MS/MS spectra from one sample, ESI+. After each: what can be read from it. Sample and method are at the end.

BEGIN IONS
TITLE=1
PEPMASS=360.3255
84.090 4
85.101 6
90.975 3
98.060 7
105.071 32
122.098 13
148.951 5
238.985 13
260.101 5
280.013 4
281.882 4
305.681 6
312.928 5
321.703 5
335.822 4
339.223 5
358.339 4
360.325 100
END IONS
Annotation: The ion is C24H42NO+. It comes off at 11.2 min.

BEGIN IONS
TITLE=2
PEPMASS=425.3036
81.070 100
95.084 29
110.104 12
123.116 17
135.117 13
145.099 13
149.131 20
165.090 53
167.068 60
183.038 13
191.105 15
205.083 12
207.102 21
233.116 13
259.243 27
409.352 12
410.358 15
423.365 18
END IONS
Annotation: Ion formula probably C28H41O3+. Estimated probability 0.59. It comes off at 11.2 min.
Peak formulas, by exact mass: m/z 81.070 C6H9+; m/z 95.084 C7H11+; m/z 123.116 C9H15+; m/z 135.117 C10H15+; m/z 145.099 C11H13+; m/z 149.131 C11H17+; m/z 165.090 C10H13O2+; m/z 191.105 C12H15O2+; m/z 205.083 C12H13O3+; m/z 207.102 C12H15O3+; m/z 233.116 C14H17O3+; m/z 259.243 C19H31+

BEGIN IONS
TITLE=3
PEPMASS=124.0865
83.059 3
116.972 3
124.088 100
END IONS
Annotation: Ion formula probably C6H10N3+. It comes off at 11.2 min.

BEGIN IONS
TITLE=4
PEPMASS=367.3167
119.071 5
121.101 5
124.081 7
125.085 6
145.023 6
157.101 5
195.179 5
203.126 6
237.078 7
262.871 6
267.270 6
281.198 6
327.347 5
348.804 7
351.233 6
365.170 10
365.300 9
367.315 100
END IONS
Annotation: Ion formula probably C21H44NaO3+. A better scan would help confirm this. It comes off at 11.2 min.

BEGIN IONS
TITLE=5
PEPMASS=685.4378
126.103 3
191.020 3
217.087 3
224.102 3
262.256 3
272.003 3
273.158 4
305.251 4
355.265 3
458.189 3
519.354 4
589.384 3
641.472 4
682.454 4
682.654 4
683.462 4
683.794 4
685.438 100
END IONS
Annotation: Ion formula probably C42H63NaO4P+. Another ion of the same compound would help confirm this. It comes off at 11.2 min.

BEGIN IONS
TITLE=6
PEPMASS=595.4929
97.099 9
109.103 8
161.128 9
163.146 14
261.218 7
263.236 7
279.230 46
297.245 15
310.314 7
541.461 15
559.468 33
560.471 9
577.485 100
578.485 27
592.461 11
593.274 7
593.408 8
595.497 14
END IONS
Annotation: Likely formula C36H66O6 ([M+H]+, ion C36H67O6+). Estimated probability 0.79. It comes off at 11.3 min.
Peak formulas, by exact mass: m/z 97.099 C7H13+; m/z 163.146 C12H19+; m/z 263.236 C18H31O+; m/z 279.230 C18H31O2+; m/z 541.461 C36H61O3+; m/z 559.468 C36H63O4+; m/z 577.485 C36H65O5+; m/z 595.497 C36H67O6+ (precursor)

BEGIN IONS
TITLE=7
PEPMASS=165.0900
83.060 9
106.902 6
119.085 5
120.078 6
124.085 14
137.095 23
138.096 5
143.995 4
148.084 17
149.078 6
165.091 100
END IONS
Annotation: Likely formula C10H12O2 ([M+H]+, ion C10H13O2+). It comes off at 11.2 min.

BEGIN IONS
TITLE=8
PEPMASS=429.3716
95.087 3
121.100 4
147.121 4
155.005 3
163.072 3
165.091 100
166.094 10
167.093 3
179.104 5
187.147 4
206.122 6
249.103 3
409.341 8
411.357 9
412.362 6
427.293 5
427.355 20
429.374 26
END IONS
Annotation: Ion formula probably C29H49O2+. Estimated probability 0.83. It comes off at 11.3 min.
Peak formulas, by exact mass: m/z 165.091 C10H13O2+; m/z 179.104 C11H15O2+; m/z 429.374 C29H49O2+ (precursor)

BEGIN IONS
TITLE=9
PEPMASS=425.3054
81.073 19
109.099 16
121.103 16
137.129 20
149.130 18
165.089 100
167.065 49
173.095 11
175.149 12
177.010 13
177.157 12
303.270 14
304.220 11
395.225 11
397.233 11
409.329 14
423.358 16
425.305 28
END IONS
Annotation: Ion formula probably C28H41O3+. A better scan would help confirm this. Much of the strong signal is not assigned to this ion. It comes off at 11.3 min.

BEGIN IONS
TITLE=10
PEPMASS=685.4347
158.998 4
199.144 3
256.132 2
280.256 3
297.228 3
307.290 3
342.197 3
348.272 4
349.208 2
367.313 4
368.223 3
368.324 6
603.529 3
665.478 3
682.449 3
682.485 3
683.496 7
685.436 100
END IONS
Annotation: Ion formula probably C42H63NaO4P+. Another ion of the same compound would help confirm this. It comes off at 11.3 min.

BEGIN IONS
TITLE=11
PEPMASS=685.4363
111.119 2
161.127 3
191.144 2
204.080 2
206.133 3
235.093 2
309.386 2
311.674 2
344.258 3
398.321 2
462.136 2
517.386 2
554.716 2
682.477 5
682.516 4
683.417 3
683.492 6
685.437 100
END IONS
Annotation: Ion formula probably C42H63NaO4P+. Another ion of the same compound would help confirm this. It comes off at 11.3 min.

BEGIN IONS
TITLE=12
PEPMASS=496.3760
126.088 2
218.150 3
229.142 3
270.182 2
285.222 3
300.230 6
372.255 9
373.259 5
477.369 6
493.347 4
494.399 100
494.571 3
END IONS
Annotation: Ion formula probably C32H50NO3+. A better scan would help confirm this. Much of the strong signal is not assigned to this ion. It comes off at 11.2 min.

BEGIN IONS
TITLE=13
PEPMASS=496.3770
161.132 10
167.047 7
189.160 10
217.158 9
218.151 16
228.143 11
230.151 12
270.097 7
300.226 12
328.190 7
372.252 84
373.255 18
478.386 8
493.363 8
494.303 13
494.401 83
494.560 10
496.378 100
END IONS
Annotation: Ion formula probably C32H50NO3+. A better scan would help confirm this. It comes off at 11.2 min.

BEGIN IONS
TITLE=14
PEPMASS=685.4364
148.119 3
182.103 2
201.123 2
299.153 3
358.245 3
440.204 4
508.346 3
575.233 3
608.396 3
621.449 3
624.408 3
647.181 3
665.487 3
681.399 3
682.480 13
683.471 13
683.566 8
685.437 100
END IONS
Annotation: Ion formula probably C42H63NaO4P+. Another ion of the same compound would help confirm this. It comes off at 11.3 min.

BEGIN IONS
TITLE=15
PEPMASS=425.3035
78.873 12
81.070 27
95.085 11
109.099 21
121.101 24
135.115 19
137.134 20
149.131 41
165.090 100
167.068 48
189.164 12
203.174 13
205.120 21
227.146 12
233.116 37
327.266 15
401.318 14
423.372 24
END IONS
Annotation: Ion formula probably C28H41O3+. Estimated probability 0.58. It comes off at 11.2 min.
Peak formulas, by exact mass: m/z 81.070 C6H9+; m/z 95.085 C7H11+; m/z 121.101 C9H13+; m/z 135.115 C10H15+; m/z 149.131 C11H17+; m/z 165.090 C10H13O2+; m/z 167.068 C9H11O3+; m/z 189.164 C14H21+; m/z 205.120 C13H17O2+; m/z 233.116 C14H17O3+; m/z 327.266 C23H35O+

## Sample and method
Sample origin: Mus musculus
MS platform: maXis
Strain: C57Bl/6
Treatment: normal chow diet
Extract: ethanol-water (9:1)
Antibiotics: none
Material: feces
Method: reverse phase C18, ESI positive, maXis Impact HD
Time: 2 months
Project: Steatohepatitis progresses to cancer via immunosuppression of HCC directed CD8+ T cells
